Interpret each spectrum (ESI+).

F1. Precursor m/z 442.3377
57.034 7 C3H5O+
59.050 100 C3H7O+
99.081 3
115.076 5 C6H11O2+
117.091 61 C6H13O2+
175.133 24 C9H19O3+
233.175 8 C12H25O4+
251.186 3
336.810 3
336.845 3
425.312 7 C21H45O8+ (loss of NH3)
Result: [M+NH4]+ of C21H44O8, probably PPG (7), CC(O)COC(C)COC(C)COC(C)COC(C)COC(C)COC(C)CO. Likely class: Organooxygen compounds. Confidence 0.86. It comes off at 6.1 min.
Candidates for C21H44O8 [M+NH4]+, with the chance of each: PPG (7), CC(O)COC(C)COC(C)COC(C)COC(C)COC(C)COC(C)CO, p=86%; CC(O)COCC(C)OCC(C)OCC(C)OCC(C)OCC(C)OCC(C)O, p=3%; not listed, p=11%

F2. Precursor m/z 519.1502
85.029 13 C4H5O2+
97.029 7 C5H5O2+
113.024 26 C5H5O3+
131.034 35 C5H7O4+
155.952 3
159.029 76 C6H7O5+
197.082 3
215.091 8 C10H15O5+
239.009 3
287.055 100 C15H11O6+
316.214 3
336.830 6
336.864 3
Result: Tentatively CCCCOC(=O)C1OC(Oc2c(-c3ccc(O)cc3)oc3cc(O)cc(O)c3c2=O)C(O)C(O)C1O or a related isomer (C25H26O12, [M+H]+). Likely class: Flavonoids. Confidence 0.65. It comes off at 6.1 min.
Candidates for C25H26O12 [M+H]+, with the chance of each: CCCCOC(=O)C1OC(Oc2c(-c3ccc(O)cc3)oc3cc(O)cc(O)c3c2=O)C(O)C(O)C1O, p=65%; CCCCOC1C(C(=O)Oc2c(-c3ccc(O)cc3)oc3cc(O)cc(O)c3c2=O)OC(O)C(O)C1O, p=7%; not listed, p=28%

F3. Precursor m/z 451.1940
71.025 1
72.016 1
130.957 1
138.901 1
165.116 1
174.094 1
179.140 1 C10H20NaO+
185.042 6 C6H10NaO5+
215.067 1
288.133 17 C15H21NaO4+•
289.140 11
390.753 1
420.174 3
421.183 1 C20H30NaO8+ (loss of CH2O)
451.194 100 C21H32NaO9+ (precursor)
Result: Tentatively CCCCOCC=Cc1cc(OC)c(OC2OC(CO)C(O)C(O)C2O)c(OC)c1 or a related isomer (C21H32O9, [M+Na]+). Likely class: Organooxygen compounds. Confidence 0.64. It comes off at 6.1 min.
Candidates for C21H32O9 [M+Na]+, with the chance of each: CCCCOCC=Cc1cc(OC)c(OC2OC(CO)C(O)C(O)C2O)c(OC)c1, p=64%; not listed, p=36%

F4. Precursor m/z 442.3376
57.034 8 C3H5O+
59.050 100 C3H7O+
101.097 3
115.076 4 C6H11O2+
117.091 63 C6H13O2+
175.133 27 C9H19O3+
233.174 7
251.185 2
425.312 7 C21H45O8+ (loss of NH3)
Result: [M+NH4]+ of C21H44O8, probably PPG (7), CC(O)COC(C)COC(C)COC(C)COC(C)COC(C)COC(C)CO. Likely class: Organooxygen compounds. Confidence 0.86. It comes off at 6.2 min.
Candidates for C21H44O8 [M+NH4]+, with the chance of each: PPG (7), CC(O)COC(C)COC(C)COC(C)COC(C)COC(C)COC(C)CO, p=86%; CC(O)COCC(C)OCC(C)OCC(C)OCC(C)OCC(C)OCC(C)O, p=3%; not listed, p=11%

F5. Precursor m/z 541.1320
53.055 1
139.879 2
255.083 11 C10H16NaO6+
308.030 14 C15H9NaO6+•
309.036 10 C15H10NaO6+
466.495 2
484.936 2
541.132 100 C25H26NaO12+ (precursor)
Result: Tentatively CCCCOC(=O)C1OC(Oc2c(-c3ccc(O)cc3)oc3cc(O)cc(O)c3c2=O)C(O)C(O)C1O or a related isomer (C25H26O12, [M+Na]+). Confidence 0.51. It comes off at 6.1 min.
Candidates for C25H26O12 [M+Na]+, with the chance of each: CCCCOC(=O)C1OC(Oc2c(-c3ccc(O)cc3)oc3cc(O)cc(O)c3c2=O)C(O)C(O)C1O, p=16%; CCCC(=O)OCC1OC(Oc2c(-c3ccc(O)cc3)oc3cc(O)cc(O)c3c2=O)C(O)C(O)C1O (in silico), p=10%; not listed, p=74%

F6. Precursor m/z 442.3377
57.034 9 C3H5O+
59.050 100 C3H7O+
82.884 3
97.055 2
99.081 3
101.097 3
115.076 4
117.091 62 C6H13O2+
175.133 24 C9H19O3+
233.175 5 C12H25O4+
251.184 3
336.804 3
336.840 5
336.896 2
425.310 6 C21H45O8+ (loss of NH3)
Result: [M+NH4]+ of C21H44O8, probably PPG (7), CC(O)COC(C)COC(C)COC(C)COC(C)COC(C)COC(C)CO. Likely class: Organooxygen compounds. Confidence 0.86. It comes off at 6.1 min.
Candidates for C21H44O8 [M+NH4]+, with the chance of each: PPG (7), CC(O)COC(C)COC(C)COC(C)COC(C)COC(C)COC(C)CO, p=86%; CC(O)COCC(C)OCC(C)OCC(C)OCC(C)OCC(C)OCC(C)O, p=3%; not listed, p=11%

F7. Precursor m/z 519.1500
85.029 17 C4H5O2+
97.029 3
113.024 31 C5H5O3+
131.034 42 C5H7O4+
159.029 81 C6H7O5+
215.091 8 C10H15O5+
287.055 100 C15H11O6+
336.835 3
336.870 2
Result: Tentatively CCCCOC(=O)C1OC(Oc2c(-c3ccc(O)cc3)oc3cc(O)cc(O)c3c2=O)C(O)C(O)C1O or a related isomer (C25H26O12, [M+H]+). Likely class: Flavonoids. Confidence 0.65. It comes off at 6.0 min.
Candidates for C25H26O12 [M+H]+, with the chance of each: CCCCOC(=O)C1OC(Oc2c(-c3ccc(O)cc3)oc3cc(O)cc(O)c3c2=O)C(O)C(O)C1O, p=65%; CCCCOC1C(C(=O)Oc2c(-c3ccc(O)cc3)oc3cc(O)cc(O)c3c2=O)OC(O)C(O)C1O, p=7%; not listed, p=28%

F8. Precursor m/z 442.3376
57.034 6 C3H5O+
59.050 100 C3H7O+
99.081 3
101.097 2
115.076 3
117.091 66 C6H13O2+
175.133 23 C9H19O3+
233.174 6 C12H25O4+
425.313 5
Result: [M+NH4]+ of C21H44O8, probably PPG (7), CC(O)COC(C)COC(C)COC(C)COC(C)COC(C)COC(C)CO. Likely class: Organooxygen compounds. Confidence 0.86. It comes off at 6.2 min.
Candidates for C21H44O8 [M+NH4]+, with the chance of each: PPG (7), CC(O)COC(C)COC(C)COC(C)COC(C)COC(C)COC(C)CO, p=86%; CC(O)COCC(C)OCC(C)OCC(C)OCC(C)OCC(C)OCC(C)O, p=3%; not listed, p=11%

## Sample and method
Source: Euphorbia milii var. splendens
MS platform: Orbitrap Fusion
Setting: botanical garden, adult live plants
Material: leaf
Project: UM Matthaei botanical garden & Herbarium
Tags: Plant peptides
